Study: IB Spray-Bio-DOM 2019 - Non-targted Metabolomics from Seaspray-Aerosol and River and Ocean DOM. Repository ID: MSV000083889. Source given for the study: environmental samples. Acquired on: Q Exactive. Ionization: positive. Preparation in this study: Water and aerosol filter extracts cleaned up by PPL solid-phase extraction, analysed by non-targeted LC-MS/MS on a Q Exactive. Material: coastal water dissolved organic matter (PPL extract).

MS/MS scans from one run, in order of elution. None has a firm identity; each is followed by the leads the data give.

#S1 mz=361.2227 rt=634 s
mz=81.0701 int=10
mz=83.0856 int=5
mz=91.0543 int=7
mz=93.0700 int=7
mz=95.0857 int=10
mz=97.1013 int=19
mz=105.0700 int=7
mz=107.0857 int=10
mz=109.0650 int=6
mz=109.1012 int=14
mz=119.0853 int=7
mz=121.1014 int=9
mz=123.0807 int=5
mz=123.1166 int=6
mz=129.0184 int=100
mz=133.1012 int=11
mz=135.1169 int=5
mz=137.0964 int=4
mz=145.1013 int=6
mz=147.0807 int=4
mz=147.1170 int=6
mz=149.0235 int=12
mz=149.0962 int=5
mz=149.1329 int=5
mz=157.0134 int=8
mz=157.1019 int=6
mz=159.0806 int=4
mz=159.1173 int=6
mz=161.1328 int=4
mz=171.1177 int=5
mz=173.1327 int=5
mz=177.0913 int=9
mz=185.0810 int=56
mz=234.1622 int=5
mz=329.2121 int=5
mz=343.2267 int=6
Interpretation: Tentatively Tributyl citrate, CCCCOC(=O)CC(O)(CC(=O)OCCCC)C(=O)OCCCC or a related isomer (C18H32O7, [M+H]+). (p = 0.54).
Assigned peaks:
- 81.0701: C6H9+
- 83.0856: C6H11+
- 91.0543: C7H7+
- 93.0700: C7H9+
- 95.0857: C7H11+
- 97.1013: C7H13+
- 105.0700: C8H9+
- 107.0857: C8H11+
- 109.0650: C7H9O+
- 109.1012: C8H13+
- 119.0853: C9H11+
- 121.1014: C9H13+
- 123.0807: C8H11O+
- 123.1166: C9H15+
- 129.0184: C5H5O4+
- 133.1012: C10H13+
- 135.1169: C10H15+
- 137.0964: C9H13O+
- 145.1013: C11H13+
- 147.0807: C10H11O+
- 147.1170: C11H15+
- 149.0235: C8H5O3+
- 149.0962: C10H13O+
- 149.1329: C11H17+
- 157.0134: C6H5O5+
- 157.1019: C12H13+
- 159.0806: C11H11O+
- 159.1173: C12H15+
- 161.1328: C12H17+
- 171.1177: C13H15+
- 173.1327: C13H17+
- 177.0913: C11H13O2+
- 185.0810: C9H13O4+

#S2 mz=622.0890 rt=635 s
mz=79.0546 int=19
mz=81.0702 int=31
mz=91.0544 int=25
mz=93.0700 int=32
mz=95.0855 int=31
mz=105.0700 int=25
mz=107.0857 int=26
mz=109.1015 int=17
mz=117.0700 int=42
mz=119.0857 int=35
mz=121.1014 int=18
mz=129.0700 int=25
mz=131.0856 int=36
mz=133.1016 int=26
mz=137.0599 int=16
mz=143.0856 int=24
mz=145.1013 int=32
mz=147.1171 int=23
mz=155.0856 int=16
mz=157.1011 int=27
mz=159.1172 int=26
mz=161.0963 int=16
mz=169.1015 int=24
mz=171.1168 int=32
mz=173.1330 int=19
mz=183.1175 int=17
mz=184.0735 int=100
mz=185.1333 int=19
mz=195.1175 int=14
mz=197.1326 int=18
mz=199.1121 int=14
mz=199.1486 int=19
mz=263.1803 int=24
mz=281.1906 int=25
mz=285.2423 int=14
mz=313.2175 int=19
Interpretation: Ranked ion formulas (unconfirmed): C22H24NO20+ 0.77. Assuming C22H24NO20+: fragment formulas: 199.1486 C15H19+, 199.1121 C14H15O+, 197.1326 C15H17+, 195.1175 C15H15+, 185.1333 C14H17+, 183.1175 C14H15+, 173.1330 C13H17+, 171.1168 C13H15+, 169.1015 C13H13+, 161.0963 C11H13O+, 159.1172 C12H15+, 157.1011 C12H13+, 155.0856 C12H11+, 147.1171 C11H15+, 145.1013 C11H13+, 143.0856 C11H11+, 137.0599 C8H9O2+, 133.1016 C10H13+, 131.0856 C10H11+, 129.0700 C10H9+, 121.1014 C9H13+, 119.0857 C9H11+, 117.0700 C9H9+, 109.1015 C8H13+, 107.0857 C8H11+, 105.0700 C8H9+, 95.0855 C7H11+, 93.0700 C7H9+, 91.0544 C7H7+, 81.0702 C6H9+, 79.0546 C6H7+. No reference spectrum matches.

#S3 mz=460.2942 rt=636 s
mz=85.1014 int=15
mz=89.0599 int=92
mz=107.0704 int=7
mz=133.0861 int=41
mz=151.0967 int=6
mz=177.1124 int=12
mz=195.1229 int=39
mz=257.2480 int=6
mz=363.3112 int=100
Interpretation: [M+NH4]+ of C20H42O8S; probably CCCCCCCCCCCCOCCOCCOCCOCCOS(=O)(=O)O or a near isomer. (p = 0.75).
Possible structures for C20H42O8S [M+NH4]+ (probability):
- CCCCCCCCCCCCOCCOCCOCCOCCOS(=O)(=O)O, p=75%
- none of these, p=25%
Assigned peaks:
- 85.1014: C6H13+
- 89.0599: C4H9O2+
- 107.0704: C4H11O3+
- 133.0861: C6H13O3+
- 151.0967: C6H15O4+
- 177.1124: C8H17O4+
- 195.1229: C8H19O5+
- 257.2480: C16H33O2+
- 363.3112: C20H43O5+ loss of H3NO3S

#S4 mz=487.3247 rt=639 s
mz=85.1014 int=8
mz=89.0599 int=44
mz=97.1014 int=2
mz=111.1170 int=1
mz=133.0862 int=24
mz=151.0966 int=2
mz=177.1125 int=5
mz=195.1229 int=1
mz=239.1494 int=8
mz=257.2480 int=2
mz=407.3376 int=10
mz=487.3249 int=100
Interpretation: Small ions: 133.0862 C6H13O3+, 89.0599 C4H9O2+, 85.1014 C6H13+. Ranked ion formulas (unconfirmed): C24H48NaO8+ 0.27. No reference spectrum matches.

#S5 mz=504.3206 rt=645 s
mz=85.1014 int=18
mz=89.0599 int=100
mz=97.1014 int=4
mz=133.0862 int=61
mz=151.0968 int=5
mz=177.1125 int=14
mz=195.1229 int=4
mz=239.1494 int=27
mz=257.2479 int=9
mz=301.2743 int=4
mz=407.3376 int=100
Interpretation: [M+NH4]+ of C22H46O9S; probably C12-alkyl-5-ethoxy-sulfate, CCCCCCCCCCCCOCCOCCOCCOCCOCCOS(=O)(=O)O or a near isomer. (p = 0.74).
Possible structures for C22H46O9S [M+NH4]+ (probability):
- C12-alkyl-5-ethoxy-sulfate, CCCCCCCCCCCCOCCOCCOCCOCCOCCOS(=O)(=O)O, p=74%
- none of these, p=26%
Assigned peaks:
- 85.1014: C6H13+
- 89.0599: C4H9O2+
- 97.1014: C7H13+
- 133.0862: C6H13O3+
- 151.0968: C6H15O4+
- 177.1125: C8H17O4+
- 239.1494: C10H23O6+
- 257.2479: C16H33O2+
- 301.2743: C18H37O3+
- 407.3376: C22H47O6+ loss of H3NO3S

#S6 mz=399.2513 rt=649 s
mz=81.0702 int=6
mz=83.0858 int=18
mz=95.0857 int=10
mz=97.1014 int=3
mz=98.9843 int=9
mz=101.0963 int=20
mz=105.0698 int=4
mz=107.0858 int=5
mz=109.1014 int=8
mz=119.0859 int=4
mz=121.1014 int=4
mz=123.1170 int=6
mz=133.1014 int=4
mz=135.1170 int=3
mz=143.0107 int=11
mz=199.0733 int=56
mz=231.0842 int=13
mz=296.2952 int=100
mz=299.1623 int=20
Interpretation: Likely Tri(butoxyethyl)phosphate, CCCCOCCOP(=O)(OCCOCCCC)OCCOCCCC (C18H39O7P, [M+H]+). Class: Organic phosphoric acids and derivatives. (p = 0.88).
Possible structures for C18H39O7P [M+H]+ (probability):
- Tri(butoxyethyl)phosphate, CCCCOCCOP(=O)(OCCOCCCC)OCCOCCCC, p=88%
- none of these, p=12%
Assigned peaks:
- 81.0702: C6H9+
- 83.0858: C6H11+
- 95.0857: C7H11+
- 98.9843: H4O4P+
- 101.0963: C6H13O+
- 107.0858: C8H11+
- 109.1014: C8H13+
- 121.1014: C9H13+
- 123.1170: C9H15+
- 143.0107: C2H8O5P+
- 199.0733: C6H16O5P+
- 299.1623: C12H28O6P+

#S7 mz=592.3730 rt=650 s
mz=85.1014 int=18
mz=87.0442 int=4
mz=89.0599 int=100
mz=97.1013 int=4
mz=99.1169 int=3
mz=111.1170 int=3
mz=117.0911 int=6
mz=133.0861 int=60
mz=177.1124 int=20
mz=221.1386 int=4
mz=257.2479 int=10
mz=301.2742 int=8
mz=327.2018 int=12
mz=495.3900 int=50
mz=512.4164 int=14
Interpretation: Tentatively CCCCCCCCCCCCOCCOCCOCCOCCOCCOCCOCCOS(=O)(=O)O or a related isomer (C26H54O11S, [M+NH4]+). (p = 0.57).
Possible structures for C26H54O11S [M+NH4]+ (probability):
- CCCCCCCCCCCCOCCOCCOCCOCCOCCOCCOCCOS(=O)(=O)O, p=57%
- none of these, p=43%
Assigned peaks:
- 85.1014: C6H13+
- 89.0599: C4H9O2+
- 97.1013: C7H13+
- 117.0911: C6H13O2+
- 133.0861: C6H13O3+
- 177.1124: C8H17O4+
- 257.2479: C16H33O2+
- 301.2742: C18H37O3+
- 327.2018: C14H31O8+
- 495.3900: C26H55O8+ loss of H3NO3S

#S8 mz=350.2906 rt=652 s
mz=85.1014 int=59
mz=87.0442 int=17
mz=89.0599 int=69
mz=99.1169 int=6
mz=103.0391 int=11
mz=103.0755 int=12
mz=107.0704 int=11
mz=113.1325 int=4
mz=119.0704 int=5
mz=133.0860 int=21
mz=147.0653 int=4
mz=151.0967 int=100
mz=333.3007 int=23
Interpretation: Tentative composition C18H40NO5+. (p = 0.66).
Assigned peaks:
- 85.1014: C6H13+
- 87.0442: C4H7O2+
- 99.1169: C7H15+
- 103.0391: C4H7O3+
- 103.0755: C5H11O2+
- 107.0704: C4H11O3+
- 113.1325: C8H17+
- 119.0704: C5H11O3+
- 147.0653: C6H11O4+
- 151.0967: C6H15O4+

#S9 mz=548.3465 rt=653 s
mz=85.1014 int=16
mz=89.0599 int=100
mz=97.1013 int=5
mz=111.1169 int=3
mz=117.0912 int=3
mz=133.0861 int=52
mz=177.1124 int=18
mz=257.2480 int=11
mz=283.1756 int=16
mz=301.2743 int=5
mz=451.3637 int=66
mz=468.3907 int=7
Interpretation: Tentatively CCCCCCCCCCCCOCCOCCOCCOCCOCCOCCOS(=O)(=O)O or a related isomer (C24H50O10S, [M+NH4]+). (p = 0.70).
Possible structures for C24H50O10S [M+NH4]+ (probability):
- CCCCCCCCCCCCOCCOCCOCCOCCOCCOCCOS(=O)(=O)O, p=70%
- none of these, p=30%
Assigned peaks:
- 85.1014: C6H13+
- 89.0599: C4H9O2+
- 97.1013: C7H13+
- 133.0861: C6H13O3+
- 177.1124: C8H17O4+
- 257.2480: C16H33O2+
- 283.1756: C12H27O7+
- 301.2743: C18H37O3+
- 451.3637: C24H51O7+ loss of H3NO3S

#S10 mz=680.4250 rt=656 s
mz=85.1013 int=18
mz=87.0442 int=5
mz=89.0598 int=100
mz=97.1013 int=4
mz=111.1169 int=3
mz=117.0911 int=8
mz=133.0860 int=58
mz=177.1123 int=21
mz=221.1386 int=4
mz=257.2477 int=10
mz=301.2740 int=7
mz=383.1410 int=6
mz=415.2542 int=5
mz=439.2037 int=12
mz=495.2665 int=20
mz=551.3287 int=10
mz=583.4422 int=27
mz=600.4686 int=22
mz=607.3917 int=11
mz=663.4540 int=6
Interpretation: Tentatively CCCCCCCCCCCCOCCOCCOCCOCCOCCOCCOCCOCCOCCOS(=O)(=O)O or a related isomer (C30H62O13S, [M+NH4]+). (p = 0.59).
Possible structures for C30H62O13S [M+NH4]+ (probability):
- CCCCCCCCCCCCOCCOCCOCCOCCOCCOCCOCCOCCOCCOS(=O)(=O)O, p=59%
- none of these, p=41%
Assigned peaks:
- 85.1013: C6H13+
- 87.0442: C4H7O2+
- 89.0598: C4H9O2+
- 97.1013: C7H13+
- 117.0911: C6H13O2+
- 133.0860: C6H13O3+
- 177.1123: C8H17O4+
- 221.1386: C10H21O5+
- 257.2477: C16H33O2+
- 301.2740: C18H37O3+
- 415.2542: C18H39O10+
- 583.4422: C30H63O10+ loss of H3NO3S

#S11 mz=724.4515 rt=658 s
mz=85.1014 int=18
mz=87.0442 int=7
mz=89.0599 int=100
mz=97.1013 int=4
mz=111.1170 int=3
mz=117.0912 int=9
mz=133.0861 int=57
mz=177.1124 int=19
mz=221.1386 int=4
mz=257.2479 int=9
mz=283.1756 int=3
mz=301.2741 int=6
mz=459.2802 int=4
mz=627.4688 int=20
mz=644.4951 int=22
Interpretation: Tentatively CCCCCCCCCCCCOCCOCCOCCOCCOCCOCCOCCOCCOCCOCCOS(=O)(=O)O or a related isomer (C32H66O14S, [M+NH4]+). (p = 0.66).
Possible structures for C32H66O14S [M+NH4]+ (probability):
- CCCCCCCCCCCCOCCOCCOCCOCCOCCOCCOCCOCCOCCOCCOS(=O)(=O)O, p=66%
- none of these, p=34%
Assigned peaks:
- 85.1014: C6H13+
- 87.0442: C4H7O2+
- 89.0599: C4H9O2+
- 97.1013: C7H13+
- 117.0912: C6H13O2+
- 133.0861: C6H13O3+
- 177.1124: C8H17O4+
- 257.2479: C16H33O2+
- 301.2741: C18H37O3+
- 627.4688: C32H67O11+ loss of H3NO3S

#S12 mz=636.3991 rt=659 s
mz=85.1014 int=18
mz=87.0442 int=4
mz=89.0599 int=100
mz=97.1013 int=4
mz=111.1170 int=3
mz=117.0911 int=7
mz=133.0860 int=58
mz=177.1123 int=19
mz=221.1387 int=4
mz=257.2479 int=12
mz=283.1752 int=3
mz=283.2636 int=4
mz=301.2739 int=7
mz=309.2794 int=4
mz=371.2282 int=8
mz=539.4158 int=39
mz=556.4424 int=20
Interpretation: [M+NH4]+ of C28H58O12S; probably CCCCCCCCCCCCOCCOCCOCCOCCOCCOCCOCCOCCOS(=O)(=O)O or a near isomer. (p = 0.72).
Possible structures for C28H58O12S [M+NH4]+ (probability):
- CCCCCCCCCCCCOCCOCCOCCOCCOCCOCCOCCOCCOS(=O)(=O)O, p=72%
- none of these, p=28%
Assigned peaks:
- 85.1014: C6H13+
- 87.0442: C4H7O2+
- 89.0599: C4H9O2+
- 97.1013: C7H13+
- 117.0911: C6H13O2+
- 133.0860: C6H13O3+
- 177.1123: C8H17O4+
- 257.2479: C16H33O2+
- 283.2636: C18H35O2+
- 301.2739: C18H37O3+
- 371.2282: C16H35O9+
- 539.4158: C28H59O9+ loss of H3NO3S

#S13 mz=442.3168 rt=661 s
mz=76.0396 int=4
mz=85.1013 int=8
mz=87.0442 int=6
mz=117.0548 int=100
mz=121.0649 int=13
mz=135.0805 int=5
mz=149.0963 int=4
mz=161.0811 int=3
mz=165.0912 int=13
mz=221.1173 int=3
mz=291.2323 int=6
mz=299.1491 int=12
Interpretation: Tentatively CCCCCCCCCc1ccc(OCCOCCOCCOCC(=O)OC)cc1 or a related isomer (C24H40O6, [M+NH4]+). Class: Phenol ethers. (p = 0.52).
Possible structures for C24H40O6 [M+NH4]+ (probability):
- CCCCCCCCCc1ccc(OCCOCCOCCOCC(=O)OC)cc1, p=43%
- CCCCCCC(C)(C)c1ccc(OCCOCCOCCOCC(=O)OC)cc1 (in silico), p=4%
- none of these, p=53%
Assigned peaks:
- 85.1013: C6H13+
- 87.0442: C4H7O2+
- 117.0548: C5H9O3+
- 121.0649: C8H9O+
- 135.0805: C9H11O+
- 165.0912: C10H13O2+
- 291.2323: C19H31O2+
- 299.1491: C15H23O6+

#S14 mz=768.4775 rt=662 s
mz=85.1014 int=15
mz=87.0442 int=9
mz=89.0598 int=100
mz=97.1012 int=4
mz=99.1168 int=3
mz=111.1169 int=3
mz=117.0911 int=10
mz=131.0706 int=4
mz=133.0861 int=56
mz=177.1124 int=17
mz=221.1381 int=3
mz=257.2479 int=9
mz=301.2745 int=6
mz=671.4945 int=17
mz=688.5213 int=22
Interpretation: Tentatively CCCCCCCCCCCCOCCOCCOCCOCCOCCOCCOCCOCCOCCOCCOCCOS(=O)(=O)O or a related isomer (C34H70O15S, [M+NH4]+). (p = 0.51).
Possible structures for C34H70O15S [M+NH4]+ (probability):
- CCCCCCCCCCCCOCCOCCOCCOCCOCCOCCOCCOCCOCCOCCOCCOS(=O)(=O)O, p=29%
- none of these, p=71%
Assigned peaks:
- 85.1014: C6H13+
- 87.0442: C4H7O2+
- 89.0598: C4H9O2+
- 117.0911: C6H13O2+
- 133.0861: C6H13O3+
- 177.1124: C8H17O4+
- 257.2479: C16H33O2+
- 301.2745: C18H37O3+
- 671.4945: C34H71O12+ loss of H3NO3S

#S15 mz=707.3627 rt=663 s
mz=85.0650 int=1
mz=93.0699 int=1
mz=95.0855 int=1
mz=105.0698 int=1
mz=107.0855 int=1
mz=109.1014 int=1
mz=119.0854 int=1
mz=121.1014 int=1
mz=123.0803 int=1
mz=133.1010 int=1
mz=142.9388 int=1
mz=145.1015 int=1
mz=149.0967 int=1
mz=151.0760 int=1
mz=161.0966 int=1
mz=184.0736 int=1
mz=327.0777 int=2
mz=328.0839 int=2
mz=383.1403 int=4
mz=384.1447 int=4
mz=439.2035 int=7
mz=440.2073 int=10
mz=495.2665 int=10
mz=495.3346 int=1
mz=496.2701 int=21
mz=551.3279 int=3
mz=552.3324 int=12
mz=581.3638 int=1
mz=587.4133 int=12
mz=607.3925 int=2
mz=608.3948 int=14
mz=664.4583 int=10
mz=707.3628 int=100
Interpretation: Small ions: 123.0803 C8H11O+, 109.1014 C8H13+, 107.0855 C8H11+, 95.0855 C7H11+, 85.0650 C5H9O+. No formula scored well. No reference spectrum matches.

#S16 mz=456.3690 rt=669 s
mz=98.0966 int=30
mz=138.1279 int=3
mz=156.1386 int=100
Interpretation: Tentative composition C26H50NO5+. This scan alone may not settle the call. (p = 0.78).
Assigned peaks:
- 156.1386: C9H18NO+
